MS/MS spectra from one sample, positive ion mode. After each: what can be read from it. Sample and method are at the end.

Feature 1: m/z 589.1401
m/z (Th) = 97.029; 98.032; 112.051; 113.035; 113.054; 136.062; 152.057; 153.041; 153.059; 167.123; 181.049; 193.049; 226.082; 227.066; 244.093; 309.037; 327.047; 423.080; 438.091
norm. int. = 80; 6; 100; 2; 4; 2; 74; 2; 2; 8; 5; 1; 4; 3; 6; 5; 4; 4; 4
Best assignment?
Tentatively Nc1ccn(C2OC(COP(=O)(O)OC3C(CO)OC(n4cnc5c(=O)[nH]c(N)nc54)C3O)C(O)C2O)c(=O)n1 or a related isomer (C19H25N8O12P, [M+H]+). Class: Pyrimidine nucleotides. Retention 0.5 min.
Ranked candidates for C19H25N8O12P [M+H]+: Nc1ccn(C2OC(COP(=O)(O)OC3C(CO)OC(n4cnc5c(=O)[nH]c(N)nc54)C3O)C(O)C2O)c(=O)n1 16%; Nc1ccn(C2OC(CO)C(OP(=O)(O)OCC3OC(n4cnc5c(=O)[nH]c(N)nc54)C(O)C3O)C2O)c(=O)n1 6%; N=c1ccn(C2OC(CO)C(O)C2OP(=O)(O)OCC2OC(n3cnc4c(O)nc(=N)[nH]c43)C(O)C2O)c(O)n1 3%; none of these 75%
Annotated peaks: 97.029 = C5H5O2+; 112.051 = C4H6N3O+

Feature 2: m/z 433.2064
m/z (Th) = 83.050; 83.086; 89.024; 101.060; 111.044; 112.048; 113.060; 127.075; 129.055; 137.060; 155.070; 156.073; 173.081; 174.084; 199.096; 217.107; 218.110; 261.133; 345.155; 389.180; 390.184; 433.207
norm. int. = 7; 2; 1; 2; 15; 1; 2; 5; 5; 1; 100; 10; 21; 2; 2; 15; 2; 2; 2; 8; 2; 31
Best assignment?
Tentatively 1,4,7,14,17,20-hexaoxacyclohexacosane-8,13,21,26-tetrone, O=C1CCCCC(=O)OCCOCCOC(=O)CCCCC(=O)OCCOCCO1 (C20H32O10, [M+H]+). Class: Carboxylic acids and derivatives. Retention 0.5 min.
Ranked candidates for C20H32O10 [M+H]+: 1,4,7,14,17,20-hexaoxacyclohexacosane-8,13,21,26-tetrone, O=C1CCCCC(=O)OCCOCCOC(=O)CCCCC(=O)OCCOCCO1 67%; none of these 33%
Annotated peaks: 83.050 = C5H7O+; 111.044 = C6H7O2+; 127.075 = C7H11O2+; 129.055 = C6H9O3+; 173.081 = C8H13O4+; 217.107 = C10H17O5+; 389.180 = C18H29O9+ (loss of C2H4O); 433.207 = C20H33O10+ precursor

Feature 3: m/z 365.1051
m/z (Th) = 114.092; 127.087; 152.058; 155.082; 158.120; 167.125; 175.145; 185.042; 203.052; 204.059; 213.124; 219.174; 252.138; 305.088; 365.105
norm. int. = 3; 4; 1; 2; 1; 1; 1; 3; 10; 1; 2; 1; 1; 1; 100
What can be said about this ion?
Ion C12H22NaO11+, likely [M+Na]+ of C12H22O11; structure open. Retention 0.6 min.
Annotated peaks: 185.042 = C6H10NaO5+ (loss of C6H12O6); 203.052 = C6H12NaO6+ (loss of C6H10O5); 305.088 = C12H17O9+ (loss of H5NaO2); 365.105 = C12H22NaO11+ precursor

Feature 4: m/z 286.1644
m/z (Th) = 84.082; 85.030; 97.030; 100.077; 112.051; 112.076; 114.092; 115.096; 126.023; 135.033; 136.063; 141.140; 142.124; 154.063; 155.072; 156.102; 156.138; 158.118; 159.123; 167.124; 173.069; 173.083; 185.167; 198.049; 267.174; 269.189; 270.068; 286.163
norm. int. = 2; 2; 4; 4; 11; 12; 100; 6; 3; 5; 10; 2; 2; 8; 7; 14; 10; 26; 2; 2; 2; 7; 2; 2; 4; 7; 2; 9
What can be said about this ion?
Formula candidates: C14H24NO5+ (62% of fragment height). If C14H24NO5+: peaks explained: 158.118 C8H16NO2+, 156.138 C9H18NO+, 156.102 C8H14NO2+, 114.092 C6H12NO+, 112.076 C6H10NO+. Retention 0.6 min.

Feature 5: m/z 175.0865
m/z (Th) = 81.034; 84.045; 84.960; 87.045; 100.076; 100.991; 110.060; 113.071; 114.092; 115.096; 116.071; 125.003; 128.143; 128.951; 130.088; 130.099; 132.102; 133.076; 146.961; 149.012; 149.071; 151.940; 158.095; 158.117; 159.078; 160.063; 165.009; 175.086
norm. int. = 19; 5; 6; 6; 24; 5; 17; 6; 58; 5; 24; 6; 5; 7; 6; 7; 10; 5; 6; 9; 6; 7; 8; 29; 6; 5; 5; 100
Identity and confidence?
Ion formula C10H11N2O+; adduct and structure open. May be an in-source fragment. Retention 0.6 min.

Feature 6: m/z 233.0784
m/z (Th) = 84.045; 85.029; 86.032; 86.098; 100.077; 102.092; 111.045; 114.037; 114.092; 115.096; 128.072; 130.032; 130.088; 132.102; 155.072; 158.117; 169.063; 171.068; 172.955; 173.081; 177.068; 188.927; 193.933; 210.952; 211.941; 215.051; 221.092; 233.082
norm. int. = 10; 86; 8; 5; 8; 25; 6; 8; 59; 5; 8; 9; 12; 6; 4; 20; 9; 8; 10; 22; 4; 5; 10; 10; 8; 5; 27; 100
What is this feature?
Precursor loses CH2O2 + H2O to 169.063. By mass alone: 85.029 C4H5O2+, 84.045 C4H6NO+. Retention 0.6 min.

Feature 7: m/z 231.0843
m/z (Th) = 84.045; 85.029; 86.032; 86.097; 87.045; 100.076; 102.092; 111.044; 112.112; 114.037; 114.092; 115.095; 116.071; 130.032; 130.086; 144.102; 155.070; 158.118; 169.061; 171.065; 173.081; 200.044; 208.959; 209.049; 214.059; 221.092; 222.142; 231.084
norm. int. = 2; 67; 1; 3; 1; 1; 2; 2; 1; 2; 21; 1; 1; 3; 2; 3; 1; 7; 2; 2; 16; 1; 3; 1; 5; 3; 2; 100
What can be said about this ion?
Ion C9H12N4NaO2+, likely [M+Na]+ of C9H12N4O2; structure open. This scan alone may not settle the call. Retention 0.7 min.
Annotated peaks: 85.029 = C4H5O2+ (loss of C5H7N4Na); 114.092 = C6H12NO+ (loss of C3N3NaO); 173.081 = C7H10N4Na+ (loss of C2H2O2); 214.059 = C9H9N3NaO2+ (loss of NH3); 231.084 = C9H12N4NaO2+ precursor

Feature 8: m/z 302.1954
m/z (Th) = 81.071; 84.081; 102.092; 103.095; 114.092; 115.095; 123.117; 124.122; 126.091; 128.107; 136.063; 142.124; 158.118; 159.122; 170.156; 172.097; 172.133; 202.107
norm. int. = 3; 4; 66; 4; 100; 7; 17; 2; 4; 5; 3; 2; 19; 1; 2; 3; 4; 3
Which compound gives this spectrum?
Ion C15H28NO5+, likely [M+H]+ of C15H27NO5; structure open. This scan alone may not settle the call. Retention 0.7 min.
Ranked candidates for C15H27NO5 [M+H]+: CC1(C)CC(O)CC(C)(C)N1CCOC(=O)CCC(=O)O 42%; none of these 58%
Annotated peaks: 102.092 = C5H12NO+; 114.092 = C6H12NO+ (loss of C9H16O4); 123.117 = C9H15+ (loss of C6H13NO5); 128.107 = C7H14NO+ (loss of C8H14O4); 158.118 = C8H16NO2+ (loss of C7H12O3)

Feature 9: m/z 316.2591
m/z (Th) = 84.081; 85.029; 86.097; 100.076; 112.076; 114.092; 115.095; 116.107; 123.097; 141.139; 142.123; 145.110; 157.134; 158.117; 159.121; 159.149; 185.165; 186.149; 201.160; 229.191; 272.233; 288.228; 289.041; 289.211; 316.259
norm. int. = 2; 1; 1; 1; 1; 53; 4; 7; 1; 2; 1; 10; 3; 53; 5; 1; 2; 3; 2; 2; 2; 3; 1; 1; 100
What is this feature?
Formula candidates: C16H34N3O3+ (88% of fragment height). Retention 0.7 min.

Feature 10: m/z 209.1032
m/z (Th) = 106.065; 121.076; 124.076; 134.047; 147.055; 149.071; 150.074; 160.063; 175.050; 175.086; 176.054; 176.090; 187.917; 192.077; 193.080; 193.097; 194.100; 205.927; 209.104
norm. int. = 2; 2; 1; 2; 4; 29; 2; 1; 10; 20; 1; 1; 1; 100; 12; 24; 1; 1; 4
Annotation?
Ion C9H13N4O2+, likely [M+H]+ of C9H12N4O2; structure open. Retention 0.7 min.
Ranked candidates for C9H12N4O2 [M+H]+: [3-(carbamoylamino)-4-methylphenyl]urea, Cc1ccc(NC(N)=O)cc1NC(N)=O 41%; [3-(carbamoylamino)-2-methylphenyl]urea, Cc1c(NC(N)=O)cccc1NC(N)=O 3%; none of these 56%
Annotated peaks: 149.071 = C8H9N2O+ (loss of CH4N2O); 192.077 = C9H10N3O2+ (loss of NH3); 209.104 = C9H13N4O2+ precursor

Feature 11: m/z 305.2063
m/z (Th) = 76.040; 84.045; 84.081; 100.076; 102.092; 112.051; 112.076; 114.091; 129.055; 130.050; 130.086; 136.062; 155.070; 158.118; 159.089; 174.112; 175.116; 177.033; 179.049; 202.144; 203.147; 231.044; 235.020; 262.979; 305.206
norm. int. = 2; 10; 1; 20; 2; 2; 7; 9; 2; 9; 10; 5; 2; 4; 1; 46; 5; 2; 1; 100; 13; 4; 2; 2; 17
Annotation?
Formula candidates: C14H29N2O5+ (79% of fragment height). By mass alone: 130.050 C5H8NO3+, 84.045 C4H6NO+. Retention 0.7 min.

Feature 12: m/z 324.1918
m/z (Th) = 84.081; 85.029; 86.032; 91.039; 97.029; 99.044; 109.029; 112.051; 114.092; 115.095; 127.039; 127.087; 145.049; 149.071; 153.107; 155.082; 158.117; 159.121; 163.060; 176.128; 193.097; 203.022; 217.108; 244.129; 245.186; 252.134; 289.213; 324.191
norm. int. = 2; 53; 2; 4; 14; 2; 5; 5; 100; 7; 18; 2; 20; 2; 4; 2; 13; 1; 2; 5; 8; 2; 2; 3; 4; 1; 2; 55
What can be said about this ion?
Formula candidates: C16H26N3O4+ (90% of fragment height). By mass alone: 85.029 C4H5O2+. Retention 0.7 min.

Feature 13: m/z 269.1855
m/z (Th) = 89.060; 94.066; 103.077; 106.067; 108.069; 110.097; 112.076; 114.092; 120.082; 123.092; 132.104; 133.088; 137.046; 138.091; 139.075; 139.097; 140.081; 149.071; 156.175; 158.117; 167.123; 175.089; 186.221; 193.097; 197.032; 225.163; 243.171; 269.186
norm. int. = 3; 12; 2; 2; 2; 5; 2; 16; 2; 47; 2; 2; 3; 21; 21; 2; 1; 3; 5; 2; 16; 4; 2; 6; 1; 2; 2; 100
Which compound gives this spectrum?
Tentative composition C14H25N2O3+. Retention 0.7 min.
Annotated peaks: 94.066 = C6H8N+ (loss of C8H17NO3); 110.097 = C7H12N+ (loss of C7H13NO3); 112.076 = C6H10NO+ (loss of C8H15NO2); 114.092 = C6H12NO+ (loss of C8H13NO2); 123.092 = C7H11N2+ (loss of C7H14O3); 138.091 = C8H12NO+ (loss of C6H13NO2); 139.075 = C8H11O2+ (loss of C6H14N2O); 156.175 = C10H22N+ (loss of C4H3NO3); 158.117 = C8H16NO2+ (loss of C6H9NO); 243.171 = C12H23N2O3+ (loss of C2H2); 269.186 = C14H25N2O3+ precursor

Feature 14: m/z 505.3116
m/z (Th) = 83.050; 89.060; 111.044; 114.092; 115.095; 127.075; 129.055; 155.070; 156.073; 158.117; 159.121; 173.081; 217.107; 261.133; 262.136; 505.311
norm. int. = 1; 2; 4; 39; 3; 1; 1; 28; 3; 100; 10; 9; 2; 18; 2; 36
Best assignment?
Tentative composition C24H45N2O9+. Retention 0.8 min.
Annotated peaks: 114.092 = C6H12NO+; 158.117 = C8H16NO2+; 173.081 = C8H13O4+; 261.133 = C12H21O6+; 505.311 = C24H45N2O9+ precursor

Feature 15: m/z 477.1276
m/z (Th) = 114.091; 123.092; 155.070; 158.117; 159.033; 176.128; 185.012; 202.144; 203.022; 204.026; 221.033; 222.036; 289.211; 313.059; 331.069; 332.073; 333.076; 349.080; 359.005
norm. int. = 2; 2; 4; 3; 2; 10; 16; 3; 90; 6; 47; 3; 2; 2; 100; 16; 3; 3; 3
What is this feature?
Likely metal adduct ion. Retention 0.8 min.

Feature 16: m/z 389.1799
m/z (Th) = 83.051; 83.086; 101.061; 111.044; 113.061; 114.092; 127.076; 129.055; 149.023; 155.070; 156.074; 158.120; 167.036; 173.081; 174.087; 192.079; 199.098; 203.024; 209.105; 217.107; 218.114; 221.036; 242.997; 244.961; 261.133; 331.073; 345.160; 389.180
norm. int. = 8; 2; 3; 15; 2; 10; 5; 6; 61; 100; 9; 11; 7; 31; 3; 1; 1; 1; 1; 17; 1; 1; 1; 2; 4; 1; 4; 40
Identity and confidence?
Tentatively 1,4,7,14,17-pentaoxacyclotricosane-8,13,18,23-tetrone, O=C1CCCCC(=O)OCCOC(=O)CCCCC(=O)OCCOCCO1 (C18H28O9, [M+H]+). Retention 0.8 min.
Ranked candidates for C18H28O9 [M+H]+: 1,4,7,14,17-pentaoxacyclotricosane-8,13,18,23-tetrone, O=C1CCCCC(=O)OCCOC(=O)CCCCC(=O)OCCOCCO1 65%; none of these 35%
Annotated peaks: 111.044 = C6H7O2+; 127.076 = C7H11O2+; 129.055 = C6H9O3+; 149.023 = C8H5O3+; 173.081 = C8H13O4+; 217.107 = C10H17O5+ (loss of C8H12O4); 261.133 = C12H21O6+ (loss of C6H8O3); 389.180 = C18H29O9+ precursor

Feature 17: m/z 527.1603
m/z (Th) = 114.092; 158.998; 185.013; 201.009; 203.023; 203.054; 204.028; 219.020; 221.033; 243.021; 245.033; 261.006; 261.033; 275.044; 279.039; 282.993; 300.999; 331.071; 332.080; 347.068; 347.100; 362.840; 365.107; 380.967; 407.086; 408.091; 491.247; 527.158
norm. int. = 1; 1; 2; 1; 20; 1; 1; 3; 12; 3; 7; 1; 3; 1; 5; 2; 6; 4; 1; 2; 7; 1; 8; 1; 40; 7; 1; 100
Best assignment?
Tentatively Melezitose, OCC1OC(OC2C(O)C(CO)OC2(CO)OC2OC(CO)C(O)C(O)C2O)C(O)C(O)C1O or a related isomer (C18H32O16, [M+Na]+). Retention 0.8 min.

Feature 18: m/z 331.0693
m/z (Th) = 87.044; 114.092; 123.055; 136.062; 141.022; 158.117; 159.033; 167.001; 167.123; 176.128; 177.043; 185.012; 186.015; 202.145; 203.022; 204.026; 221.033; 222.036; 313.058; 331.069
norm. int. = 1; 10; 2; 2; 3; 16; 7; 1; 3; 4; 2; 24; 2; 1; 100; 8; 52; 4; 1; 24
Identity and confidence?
Formula candidates: C12H16N2O7P+ (87% of fragment height). Top candidate: [M+H]+ of C12H15N2O7P. If C12H16N2O7P+: peaks explained: 221.033 C6H10N2O5P+, 203.022 C6H8N2O4P+, 185.012 C6H6N2O3P+, 114.092 C6H12NO+. Precursor loses C6H10O4 to 185.012. Retention 0.8 min.

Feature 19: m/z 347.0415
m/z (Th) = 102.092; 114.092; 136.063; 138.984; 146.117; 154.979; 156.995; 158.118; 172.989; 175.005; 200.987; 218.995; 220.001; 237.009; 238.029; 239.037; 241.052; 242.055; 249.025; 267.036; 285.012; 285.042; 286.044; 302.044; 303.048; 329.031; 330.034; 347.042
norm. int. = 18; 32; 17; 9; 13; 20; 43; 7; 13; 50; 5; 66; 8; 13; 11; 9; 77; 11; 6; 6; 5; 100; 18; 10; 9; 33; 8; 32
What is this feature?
Likely metal adduct ion. Retention 0.8 min.

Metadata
Species: Homo sapiens
Instrument: Q Exactive
Preparation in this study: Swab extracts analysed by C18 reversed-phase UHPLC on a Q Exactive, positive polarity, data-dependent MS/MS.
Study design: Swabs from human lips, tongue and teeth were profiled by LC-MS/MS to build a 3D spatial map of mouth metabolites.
Method: C18 RP-UHPLC, Q Exactive, positive mode
Material: mouth swab
Project: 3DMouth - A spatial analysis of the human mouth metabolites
